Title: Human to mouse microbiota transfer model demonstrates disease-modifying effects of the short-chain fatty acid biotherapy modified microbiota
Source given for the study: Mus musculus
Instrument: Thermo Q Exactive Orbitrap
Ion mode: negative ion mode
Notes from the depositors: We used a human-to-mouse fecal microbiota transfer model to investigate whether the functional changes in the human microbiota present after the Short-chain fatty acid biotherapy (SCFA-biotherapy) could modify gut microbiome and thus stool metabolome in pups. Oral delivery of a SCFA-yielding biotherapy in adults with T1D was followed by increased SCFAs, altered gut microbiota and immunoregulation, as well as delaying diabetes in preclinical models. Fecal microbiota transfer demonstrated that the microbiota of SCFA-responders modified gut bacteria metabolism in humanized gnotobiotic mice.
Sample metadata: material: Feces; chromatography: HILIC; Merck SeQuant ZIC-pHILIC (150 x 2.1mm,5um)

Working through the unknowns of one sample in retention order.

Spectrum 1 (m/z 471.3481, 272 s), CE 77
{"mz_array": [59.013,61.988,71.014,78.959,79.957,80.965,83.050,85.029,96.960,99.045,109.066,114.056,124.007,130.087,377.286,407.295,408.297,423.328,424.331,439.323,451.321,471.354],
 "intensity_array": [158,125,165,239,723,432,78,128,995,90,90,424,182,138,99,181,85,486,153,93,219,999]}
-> Fragments with one fitting formula: 130.087 C6H12NO2-, 114.056 C5H8NO2-, 109.066 C7H9O-, 99.045 C5H7O2-, 85.029 C4H5O2-, 83.050 C5H7O-, 71.014 C3H3O2-, 59.013 C2H3O2-.

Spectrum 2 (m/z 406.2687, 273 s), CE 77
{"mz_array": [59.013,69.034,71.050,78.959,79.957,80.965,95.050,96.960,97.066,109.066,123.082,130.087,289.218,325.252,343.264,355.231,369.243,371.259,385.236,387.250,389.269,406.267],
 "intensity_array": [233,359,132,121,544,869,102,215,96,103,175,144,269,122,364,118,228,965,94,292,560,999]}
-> Fragments with one fitting formula: 130.087 C6H12NO2-, 123.082 C8H11O-, 109.066 C7H9O-, 97.066 C6H9O-, 95.050 C6H7O-, 71.050 C4H7O-, 69.034 C4H5O-, 59.013 C2H3O2-.

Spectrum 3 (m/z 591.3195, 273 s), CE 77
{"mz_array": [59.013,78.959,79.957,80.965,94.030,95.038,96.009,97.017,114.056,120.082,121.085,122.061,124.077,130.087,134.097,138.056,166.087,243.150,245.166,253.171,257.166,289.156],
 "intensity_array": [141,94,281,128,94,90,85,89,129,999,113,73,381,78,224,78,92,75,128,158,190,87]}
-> Best ion formula, uncertain: C29H51O10S-. Another ion of the same compound would help confirm this. Much of the strong signal is not assigned to this ion.

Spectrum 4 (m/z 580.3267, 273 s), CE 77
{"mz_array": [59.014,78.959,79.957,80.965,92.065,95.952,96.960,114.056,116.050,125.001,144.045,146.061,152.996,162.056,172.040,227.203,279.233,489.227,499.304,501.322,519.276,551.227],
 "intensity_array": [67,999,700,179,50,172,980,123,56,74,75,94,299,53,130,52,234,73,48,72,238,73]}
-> Fragments with one fitting formula: 116.050 C8H6N-, 114.056 C5H8NO2-, 59.014 C2H3O2-.

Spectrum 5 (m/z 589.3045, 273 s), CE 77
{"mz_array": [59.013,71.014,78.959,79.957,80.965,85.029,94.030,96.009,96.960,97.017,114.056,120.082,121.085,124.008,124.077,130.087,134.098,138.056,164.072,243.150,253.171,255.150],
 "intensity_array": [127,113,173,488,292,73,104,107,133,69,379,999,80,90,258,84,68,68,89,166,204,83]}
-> Fragments with one fitting formula: 138.056 C7H8NO2-, 134.098 C9H12N-, 130.087 C6H12NO2-, 124.077 C7H10NO-, 120.082 C8H10N-, 114.056 C5H8NO2-, 96.009 C4H2NO2-, 94.030 C5H4NO-, 85.029 C4H5O2-, 71.014 C3H3O2-, 59.013 C2H3O2-.

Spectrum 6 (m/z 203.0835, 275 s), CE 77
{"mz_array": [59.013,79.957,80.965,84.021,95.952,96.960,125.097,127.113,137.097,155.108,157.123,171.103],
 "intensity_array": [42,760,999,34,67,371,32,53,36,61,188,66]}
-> Fragments with one fitting formula: 155.108 C9H15O2-, 127.113 C8H15O-. The spectrum may be mixed.

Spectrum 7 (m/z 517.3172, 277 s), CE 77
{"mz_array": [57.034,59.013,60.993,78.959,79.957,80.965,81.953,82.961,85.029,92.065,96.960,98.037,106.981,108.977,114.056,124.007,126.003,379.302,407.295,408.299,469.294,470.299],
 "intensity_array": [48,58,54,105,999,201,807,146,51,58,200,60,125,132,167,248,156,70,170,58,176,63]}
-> C30H45O7-; most likely C30H46O7 as [M-H]-. No structure assigned.

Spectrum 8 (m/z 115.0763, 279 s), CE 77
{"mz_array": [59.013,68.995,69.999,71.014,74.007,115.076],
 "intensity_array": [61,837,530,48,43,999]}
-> C6H11O2-; most likely C6H12O2 as [M-H]-. No structure assigned.

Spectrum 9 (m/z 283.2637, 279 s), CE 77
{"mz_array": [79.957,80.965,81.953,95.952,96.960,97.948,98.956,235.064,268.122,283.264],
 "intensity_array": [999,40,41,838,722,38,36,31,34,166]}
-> Best ion formula, uncertain: C18H35O2-. Much of the strong signal is not assigned to this ion. The spectrum may be mixed.

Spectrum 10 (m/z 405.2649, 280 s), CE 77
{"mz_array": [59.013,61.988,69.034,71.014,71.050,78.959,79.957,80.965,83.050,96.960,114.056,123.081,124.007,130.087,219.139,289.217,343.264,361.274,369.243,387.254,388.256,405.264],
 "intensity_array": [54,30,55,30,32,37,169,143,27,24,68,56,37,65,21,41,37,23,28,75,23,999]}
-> Ion formula C24H37O5-; adduct and structure open.

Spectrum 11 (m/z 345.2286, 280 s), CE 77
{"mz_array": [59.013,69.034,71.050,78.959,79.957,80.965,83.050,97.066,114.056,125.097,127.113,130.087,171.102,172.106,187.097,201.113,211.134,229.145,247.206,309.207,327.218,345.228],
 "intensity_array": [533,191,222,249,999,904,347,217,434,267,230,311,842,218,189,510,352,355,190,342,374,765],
 "assignment": ["C2H3O2-","C4H5O-","C4H7O-","","","","C5H7O-","C6H9O-","","C8H13O-","C8H15O-","","C9H15O3-","","C9H15O4-","C10H17O4-","C12H19O3-","C12H21O4-","C17H27O- loss of CH6O5","C18H29O4- loss of 2 H2O","C18H31O5- loss of H2O","precursor"]}
-> C18H33O6-; most likely C18H34O6 as [M-H]-. No structure assigned.

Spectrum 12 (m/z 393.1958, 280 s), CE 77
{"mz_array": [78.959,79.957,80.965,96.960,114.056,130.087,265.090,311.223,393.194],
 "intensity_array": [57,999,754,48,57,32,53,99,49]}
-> Ranked ion formulas (unconfirmed): C19H29N4O3S-, score 0.20. Fragments with one fitting formula: 114.056 C5H8NO2-.

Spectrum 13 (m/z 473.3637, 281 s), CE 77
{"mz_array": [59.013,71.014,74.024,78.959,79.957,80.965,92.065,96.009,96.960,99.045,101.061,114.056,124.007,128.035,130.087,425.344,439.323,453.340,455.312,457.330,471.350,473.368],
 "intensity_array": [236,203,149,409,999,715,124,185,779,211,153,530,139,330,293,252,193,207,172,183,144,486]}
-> C30H49O4-; most likely C30H50O4 as [M-H]-. No structure assigned. Much of the strong signal is not assigned to this ion.

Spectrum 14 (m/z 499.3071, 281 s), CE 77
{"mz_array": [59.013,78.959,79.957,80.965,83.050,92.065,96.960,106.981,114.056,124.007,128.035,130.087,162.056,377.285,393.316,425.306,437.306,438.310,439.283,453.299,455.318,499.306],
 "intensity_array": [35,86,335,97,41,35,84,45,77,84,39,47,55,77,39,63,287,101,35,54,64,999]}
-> Best ion formula, uncertain: C30H43O6-. Another ion of the same compound would help confirm this.

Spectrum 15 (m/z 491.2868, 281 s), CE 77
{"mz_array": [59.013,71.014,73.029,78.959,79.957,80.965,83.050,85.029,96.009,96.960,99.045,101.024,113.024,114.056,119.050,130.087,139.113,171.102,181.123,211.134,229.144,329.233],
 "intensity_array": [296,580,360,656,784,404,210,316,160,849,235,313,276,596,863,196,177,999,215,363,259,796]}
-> Losses from the precursor: C6H10O5 to 329.233. Fragments with one fitting formula: 171.102 C9H15O3-, 139.113 C9H15O-, 130.087 C6H12NO2-, 114.056 C5H8NO2-, 113.024 C5H5O3-, 101.024 C4H5O3-, 99.045 C5H7O2-, 96.009 C4H2NO2-, 85.029 C4H5O2-, 83.050 C5H7O-, 73.029 C3H5O2-, 71.014 C3H3O2-, 59.013 C2H3O2-.
